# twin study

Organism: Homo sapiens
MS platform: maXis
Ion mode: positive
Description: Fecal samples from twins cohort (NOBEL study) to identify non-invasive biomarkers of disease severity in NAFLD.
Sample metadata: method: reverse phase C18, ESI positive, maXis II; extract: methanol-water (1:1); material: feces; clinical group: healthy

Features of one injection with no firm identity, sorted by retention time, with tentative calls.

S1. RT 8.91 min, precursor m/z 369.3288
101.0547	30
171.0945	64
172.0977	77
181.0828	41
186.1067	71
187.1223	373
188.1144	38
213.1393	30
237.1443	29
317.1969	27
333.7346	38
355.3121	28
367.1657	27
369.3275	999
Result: Best ion formula, uncertain: C25H41N2+. This scan alone may not settle the call. Confidence 0.69.
Peak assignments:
187.1223 C12H15N2+
369.3275 C25H41N2+ precursor

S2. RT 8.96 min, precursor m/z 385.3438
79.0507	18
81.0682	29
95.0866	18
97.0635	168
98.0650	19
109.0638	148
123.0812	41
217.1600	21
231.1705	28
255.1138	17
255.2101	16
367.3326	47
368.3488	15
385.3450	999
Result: Best ion formula, uncertain: C27H45O+. Likely class: Steroids and steroid derivatives. Confidence 0.66.
Peak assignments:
97.0635 C6H9O+
109.0638 C7H9O+
255.2101 C19H27+
367.3326 C27H43+ (H2O lost)
385.3450 C27H45O+ precursor

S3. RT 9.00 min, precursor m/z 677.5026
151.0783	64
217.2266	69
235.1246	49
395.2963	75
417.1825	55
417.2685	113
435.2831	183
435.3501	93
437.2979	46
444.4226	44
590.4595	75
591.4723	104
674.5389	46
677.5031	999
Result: C37H70N2NaO7+; most likely C37H70N2O7 as [M+Na]+. No structure assigned. This scan alone may not settle the call. Confidence 0.70.
Peak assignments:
217.2266 C12H29N2O+
395.2963 C20H43O7+
435.2831 C22H40N2NaO5+
677.5031 C37H70N2NaO7+ precursor
Chance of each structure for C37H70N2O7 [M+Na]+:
CC(C)CCCCCCCCCCCC(=O)OC(CCCCCCCCCCCC(C)C)CC(=O)NCC(=O)NC(CO)C(=O)O, p=30%
NAGlySer 15:0/17:0, CCCCCCCCCCCCCCC(=O)OC(CCCCCCCC)CCCCCCCC(=O)NCC(=O)NC(CO)C(=O)O, p=4%
CCCC(C)CCCCCCCCCC(CC(=O)NCC(=O)NC(CO)C(=O)O)OC(=O)CCCCCCCCCCCC(C)C, p=3%
other, p=63%

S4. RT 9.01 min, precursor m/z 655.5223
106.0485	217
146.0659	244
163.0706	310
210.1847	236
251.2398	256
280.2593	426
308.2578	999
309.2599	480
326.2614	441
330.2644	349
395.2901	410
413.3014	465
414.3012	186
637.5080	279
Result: C37H71N2O7+; most likely C37H70N2O7 as [M+H]+. No structure assigned. Likely class: Carboxylic acids and derivatives. Confidence 0.77.
Peak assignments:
106.0485 C3H8NO3+
163.0706 C5H11N2O4+
210.1847 C13H24NO+
308.2578 C19H34NO2+
330.2644 C18H36NO4+
395.2901 C22H39N2O4+
413.3014 C22H41N2O5+
Chance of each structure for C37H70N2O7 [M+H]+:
NAGlySer 15:0/17:0, CCCCCCCCCCCCCCC(=O)OC(CCCCCCCC)CCCCCCCC(=O)NCC(=O)NC(CO)C(=O)O, p=22%
CC(C)CCCCCCCCCCCC(=O)OC(CCCCCCCCCCCC(C)C)CC(=O)NCC(=O)NC(CO)C(=O)O, p=22%
CCCCCCCCCCCCCCCC(=O)OC(CCCCCCCC)CCCCCCC(=O)NCC(=O)NC(CO)C(=O)O, p=7%
CCCCCCCCCCCCCCCC(=O)OC(CCCCCCCCCCCCCC)C(=O)NCC(=O)NC(CO)C(=O)O, p=3%
CCCCCCCCCCCCCCCCCCCC(=O)OC(CCCCC)CCCCCC(=O)NCC(=O)NC(CO)C(=O)O, p=3%
other, p=43%

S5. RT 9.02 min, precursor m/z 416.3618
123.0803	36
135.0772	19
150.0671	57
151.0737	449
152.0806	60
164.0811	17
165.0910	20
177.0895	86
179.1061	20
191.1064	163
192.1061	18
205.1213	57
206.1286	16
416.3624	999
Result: Fragments with one fitting formula: 152.0806 C7H10N3O+, 123.0803 C8H11O+. No formula scored well. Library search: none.

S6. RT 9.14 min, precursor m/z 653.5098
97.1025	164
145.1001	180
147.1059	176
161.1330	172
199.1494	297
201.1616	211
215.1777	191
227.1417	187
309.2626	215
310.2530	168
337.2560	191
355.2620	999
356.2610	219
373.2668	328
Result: Best ion formula, uncertain: C42H69O5+. This scan alone may not settle the call. Much of the strong signal is not assigned to this ion.

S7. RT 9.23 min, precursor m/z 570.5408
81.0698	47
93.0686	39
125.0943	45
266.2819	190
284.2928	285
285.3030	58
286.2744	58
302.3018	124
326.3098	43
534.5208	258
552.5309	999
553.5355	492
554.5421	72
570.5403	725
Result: A weak lead: Cer 35:0;O3, C35H71NO4, [M+H]+. Confidence 0.51.
Peak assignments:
81.0698 C6H9+
266.2819 C18H36N+
284.2928 C18H38NO+
286.2744 C17H36NO2+
534.5208 C35H68NO2+ (2 H2O lost)
552.5309 C35H70NO3+ (H2O lost)
570.5403 C35H72NO4+ precursor

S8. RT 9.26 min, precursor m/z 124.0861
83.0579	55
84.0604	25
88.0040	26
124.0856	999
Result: Composition C6H10N3+; not identified further. This scan alone may not settle the call.

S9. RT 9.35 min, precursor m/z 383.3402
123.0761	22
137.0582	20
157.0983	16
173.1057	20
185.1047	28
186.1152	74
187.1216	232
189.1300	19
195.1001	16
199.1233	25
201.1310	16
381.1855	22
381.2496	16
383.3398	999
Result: Best ion formula, uncertain: C26H43N2+. This scan alone may not settle the call. Confidence 0.72.
Peak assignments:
173.1057 C11H13N2+
186.1152 C12H14N2+•
187.1216 C12H15N2+
199.1233 C13H15N2+
383.3398 C26H43N2+ precursor

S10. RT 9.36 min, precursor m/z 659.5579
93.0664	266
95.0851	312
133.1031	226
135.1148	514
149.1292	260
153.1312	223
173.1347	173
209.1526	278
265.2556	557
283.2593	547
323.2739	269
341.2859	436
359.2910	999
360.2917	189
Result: Best ion formula, uncertain: C42H75O5+.

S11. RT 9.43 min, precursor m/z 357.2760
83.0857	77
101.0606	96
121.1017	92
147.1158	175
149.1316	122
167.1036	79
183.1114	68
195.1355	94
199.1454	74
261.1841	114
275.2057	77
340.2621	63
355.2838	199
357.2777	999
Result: Best ion formula, uncertain: C24H37O2+. This scan alone may not settle the call.

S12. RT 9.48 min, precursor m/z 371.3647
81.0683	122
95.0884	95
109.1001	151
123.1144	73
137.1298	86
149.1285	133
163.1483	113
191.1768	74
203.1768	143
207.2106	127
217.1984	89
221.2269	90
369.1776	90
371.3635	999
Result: Composition C27H47+; not identified further. This scan alone may not settle the call.

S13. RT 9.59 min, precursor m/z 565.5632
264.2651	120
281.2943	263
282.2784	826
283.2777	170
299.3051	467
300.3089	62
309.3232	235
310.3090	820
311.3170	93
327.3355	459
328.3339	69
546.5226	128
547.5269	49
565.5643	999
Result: Likely N-[2-(hexadecanoylamino)ethyl]octadecanamide, CCCCCCCCCCCCCCCCCC(=O)NCCNC(=O)CCCCCCCCCCCCCCC or a close isomer (C36H72N2O2, [M+H]+). Confidence 0.72.
Peak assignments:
281.2943 C18H37N2+
282.2784 C18H36NO+
299.3051 C18H39N2O+
310.3090 C20H40NO+
327.3355 C20H43N2O+
565.5643 C36H73N2O2+ precursor
Chance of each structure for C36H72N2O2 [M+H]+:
N-[2-(hexadecanoylamino)ethyl]octadecanamide, CCCCCCCCCCCCCCCCCC(=O)NCCNC(=O)CCCCCCCCCCCCCCC, p=72%
other, p=28%

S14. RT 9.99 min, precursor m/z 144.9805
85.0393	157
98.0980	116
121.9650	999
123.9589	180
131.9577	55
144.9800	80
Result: Best ion formula, uncertain: C2H7ClO3P+. This scan alone may not settle the call. Much of the strong signal is not assigned to this ion.
